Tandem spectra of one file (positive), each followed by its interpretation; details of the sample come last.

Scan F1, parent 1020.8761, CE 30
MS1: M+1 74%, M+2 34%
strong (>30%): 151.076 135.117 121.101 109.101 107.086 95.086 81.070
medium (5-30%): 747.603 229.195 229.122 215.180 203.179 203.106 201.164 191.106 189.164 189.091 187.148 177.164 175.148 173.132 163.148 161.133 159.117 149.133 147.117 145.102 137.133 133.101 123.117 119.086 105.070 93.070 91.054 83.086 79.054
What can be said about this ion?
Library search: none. No confident formula. Fragments with one fitting formula: 173.132 C13H17+, 163.148 C12H19+, 161.133 C12H17+, 159.117 C12H15+, 151.076 C9H11O2+, 149.133 C11H17+, 147.117 C11H15+, 145.102 C11H13+, 137.133 C10H17+, 135.117 C10H15+, 133.101 C10H13+, 123.117 C9H15+, 121.101 C9H13+, 119.086 C9H11+, 109.101 C8H13+, 107.086 C8H11+, 105.070 C8H9+, 95.086 C7H11+, 93.070 C7H9+, 91.054 C7H7+, 83.086 C6H11+, 81.070 C6H9+, 79.054 C6H7+. RT 11.2 min.

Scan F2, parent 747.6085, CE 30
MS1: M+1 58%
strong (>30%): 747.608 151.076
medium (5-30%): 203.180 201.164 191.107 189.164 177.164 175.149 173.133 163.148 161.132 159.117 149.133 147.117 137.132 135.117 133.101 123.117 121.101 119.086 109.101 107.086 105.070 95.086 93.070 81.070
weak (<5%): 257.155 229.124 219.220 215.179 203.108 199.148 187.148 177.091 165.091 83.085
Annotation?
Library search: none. Candidate ion formulas, none certain: C53H79O2+ (100% of fragment height). If right, neutral C53H78O2, [M+H]+. If C53H79O2+: fragments: 257.155 C17H21O2+, 229.124 C15H17O2+, 215.179 C16H23+, 203.180 C15H23+, 203.108 C13H15O2+, 201.164 C15H21+, 199.148 C15H19+, 191.107 C12H15O2+, 189.164 C14H21+, 187.148 C14H19+, 177.164 C13H21+, 177.091 C11H13O2+, 175.149 C13H19+, 173.133 C13H17+, 165.091 C10H13O2+, 163.148 C12H19+, 161.132 C12H17+, 159.117 C12H15+, 151.076 C9H11O2+, 149.133 C11H17+, 147.117 C11H15+, 137.132 C10H17+, 135.117 C10H15+, 133.101 C10H13+, 123.117 C9H15+, 121.101 C9H13+, 119.086 C9H11+, 109.101 C8H13+, 107.086 C8H11+, 105.070 C8H9+, 95.086 C7H11+, 93.070 C7H9+, 83.085 C6H11+, 81.070 C6H9+. RT 11.2 min.

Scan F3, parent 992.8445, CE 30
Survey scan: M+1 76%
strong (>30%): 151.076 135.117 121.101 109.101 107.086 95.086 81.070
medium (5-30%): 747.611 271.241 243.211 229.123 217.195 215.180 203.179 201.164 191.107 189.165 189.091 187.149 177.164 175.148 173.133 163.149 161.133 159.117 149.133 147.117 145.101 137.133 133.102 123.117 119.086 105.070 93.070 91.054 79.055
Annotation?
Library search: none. No confident formula. Fragments with one fitting formula: 173.133 C13H17+, 163.149 C12H19+, 161.133 C12H17+, 159.117 C12H15+, 151.076 C9H11O2+, 149.133 C11H17+, 147.117 C11H15+, 145.101 C11H13+, 137.133 C10H17+, 135.117 C10H15+, 133.102 C10H13+, 123.117 C9H15+, 121.101 C9H13+, 119.086 C9H11+, 109.101 C8H13+, 107.086 C8H11+, 105.070 C8H9+, 95.086 C7H11+, 93.070 C7H9+, 91.054 C7H7+, 81.070 C6H9+, 79.055 C6H7+. RT 10.8 min.

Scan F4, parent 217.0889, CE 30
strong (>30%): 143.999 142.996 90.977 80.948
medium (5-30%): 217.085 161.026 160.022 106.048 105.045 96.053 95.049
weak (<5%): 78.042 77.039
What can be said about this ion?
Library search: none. No confident formula. Mass differences fit C4H8 to 161.026. Fragments with one fitting formula: 95.049 C6H7O+. RT 10.9 min.

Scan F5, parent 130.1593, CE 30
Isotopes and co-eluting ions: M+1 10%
strong (>30%): 130.159 [precursor] 88.112 [C5H14N+ (C3H6 lost)]
medium (5-30%): 74.096 [C4H12N+ (C4H8 lost)]
What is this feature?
Ion formula C8H20N+; adduct and structure open. (p = 1.00). RT 11.1 min.

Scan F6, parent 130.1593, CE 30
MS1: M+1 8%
strong (>30%): 130.159 [precursor] 88.112 [C5H14N+ (C3H6 lost)]
medium (5-30%): 74.097 [C4H12N+ (C4H8 lost)]
weak (<5%): 120.227 117.176
Best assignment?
Ion formula C8H20N+; adduct and structure open. (p = 1.00). RT 11.0 min.

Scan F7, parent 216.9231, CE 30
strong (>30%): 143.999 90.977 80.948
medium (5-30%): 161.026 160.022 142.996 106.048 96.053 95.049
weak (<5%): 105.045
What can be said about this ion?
Reads as salt cluster ion (C2O2ClF3Na3+). (p = 0.97). RT 11.0 min.

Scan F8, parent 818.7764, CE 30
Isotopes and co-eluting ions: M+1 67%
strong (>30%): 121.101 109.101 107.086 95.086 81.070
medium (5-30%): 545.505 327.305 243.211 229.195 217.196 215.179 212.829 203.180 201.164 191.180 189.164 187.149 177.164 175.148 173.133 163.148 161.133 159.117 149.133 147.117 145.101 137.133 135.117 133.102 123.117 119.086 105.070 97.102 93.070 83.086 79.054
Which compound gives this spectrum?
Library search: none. No confident formula. Fragments with one fitting formula: 173.133 C13H17+, 163.148 C12H19+, 161.133 C12H17+, 159.117 C12H15+, 149.133 C11H17+, 147.117 C11H15+, 145.101 C11H13+, 137.133 C10H17+, 135.117 C10H15+, 133.102 C10H13+, 123.117 C9H15+, 121.101 C9H13+, 119.086 C9H11+, 109.101 C8H13+, 107.086 C8H11+, 105.070 C8H9+, 97.102 C7H13+, 95.086 C7H11+, 93.070 C7H9+, 83.086 C6H11+, 81.070 C6H9+, 79.054 C6H7+. RT 11.1 min.

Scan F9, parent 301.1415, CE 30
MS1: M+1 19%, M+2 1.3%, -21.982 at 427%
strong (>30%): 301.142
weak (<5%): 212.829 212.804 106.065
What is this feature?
Tentative composition C16H22NaO4+. This scan alone may not settle the call. RT 10.8 min.

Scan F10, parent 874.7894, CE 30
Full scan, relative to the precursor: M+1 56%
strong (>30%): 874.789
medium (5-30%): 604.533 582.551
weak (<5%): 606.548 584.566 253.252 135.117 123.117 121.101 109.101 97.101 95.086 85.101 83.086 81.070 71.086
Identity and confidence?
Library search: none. No confident formula. Fragments with one fitting formula: 135.117 C10H15+, 123.117 C9H15+, 121.101 C9H13+, 109.101 C8H13+, 97.101 C7H13+, 95.086 C7H11+, 85.101 C6H13+, 83.086 C6H11+, 81.070 C6H9+, 71.086 C5H11+. RT 11.0 min.

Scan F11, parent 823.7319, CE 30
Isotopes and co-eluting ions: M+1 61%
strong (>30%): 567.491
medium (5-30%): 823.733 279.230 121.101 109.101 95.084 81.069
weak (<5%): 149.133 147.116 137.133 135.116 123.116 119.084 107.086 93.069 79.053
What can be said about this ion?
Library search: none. No confident formula. Fragments with one fitting formula: 121.101 C9H13+, 109.101 C8H13+. RT 11.1 min.

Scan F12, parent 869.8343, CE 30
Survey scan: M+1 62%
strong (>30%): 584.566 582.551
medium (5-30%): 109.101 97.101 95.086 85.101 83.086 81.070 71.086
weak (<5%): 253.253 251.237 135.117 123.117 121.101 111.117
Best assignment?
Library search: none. No confident formula. Fragments with one fitting formula: 109.101 C8H13+, 97.101 C7H13+, 95.086 C7H11+, 85.101 C6H13+, 83.086 C6H11+, 81.070 C6H9+, 71.086 C5H11+. RT 11.0 min.

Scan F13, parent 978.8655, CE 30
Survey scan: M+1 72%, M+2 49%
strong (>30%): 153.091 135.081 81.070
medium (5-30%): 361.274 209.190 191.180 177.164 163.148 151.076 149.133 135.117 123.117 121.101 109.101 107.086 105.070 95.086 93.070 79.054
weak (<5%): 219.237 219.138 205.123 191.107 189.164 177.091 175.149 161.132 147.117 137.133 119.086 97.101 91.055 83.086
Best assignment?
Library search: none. No confident formula. Fragments with one fitting formula: 163.148 C12H19+, 153.091 C9H13O2+, 151.076 C9H11O2+, 149.133 C11H17+, 135.117 C10H15+, 135.081 C9H11O+, 123.117 C9H15+, 121.101 C9H13+, 109.101 C8H13+, 107.086 C8H11+, 105.070 C8H9+, 95.086 C7H11+, 93.070 C7H9+, 81.070 C6H9+, 79.054 C6H7+. RT 11.0 min.

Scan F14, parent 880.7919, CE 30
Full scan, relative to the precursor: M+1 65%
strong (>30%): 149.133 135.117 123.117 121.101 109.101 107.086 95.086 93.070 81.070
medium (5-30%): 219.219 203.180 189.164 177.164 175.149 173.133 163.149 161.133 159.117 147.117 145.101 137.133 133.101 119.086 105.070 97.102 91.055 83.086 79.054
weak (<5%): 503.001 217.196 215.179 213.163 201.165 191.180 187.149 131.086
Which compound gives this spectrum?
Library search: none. No confident formula. Fragments with one fitting formula: 173.133 C13H17+, 161.133 C12H17+, 159.117 C12H15+, 149.133 C11H17+, 147.117 C11H15+, 145.101 C11H13+, 137.133 C10H17+, 135.117 C10H15+, 133.101 C10H13+, 123.117 C9H15+, 121.101 C9H13+, 119.086 C9H11+, 109.101 C8H13+, 107.086 C8H11+, 105.070 C8H9+, 97.102 C7H13+, 95.086 C7H11+, 93.070 C7H9+, 91.055 C7H7+, 83.086 C6H11+, 81.070 C6H9+, 79.054 C6H7+. RT 10.8 min.

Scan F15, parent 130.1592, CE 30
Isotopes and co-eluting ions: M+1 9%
strong (>30%): 130.159 [precursor] 88.112 [C5H14N+ (C3H6 lost)]
medium (5-30%): 74.096 [C4H12N+ (C4H8 lost)]
Which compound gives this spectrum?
Ion formula C8H20N+; adduct and structure open. Class: Organonitrogen compounds. (p = 1.00). RT 10.9 min.

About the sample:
Organism or sample type: Arabidopsis thaliana
Acquired on: Thermo Q Exactive HF hybrid Orbitrap
Material: plant tissue
Method: lipidomics, CSH C18, positive mode
Dataset: Arabidopsis Nit1 knockout metabolomics
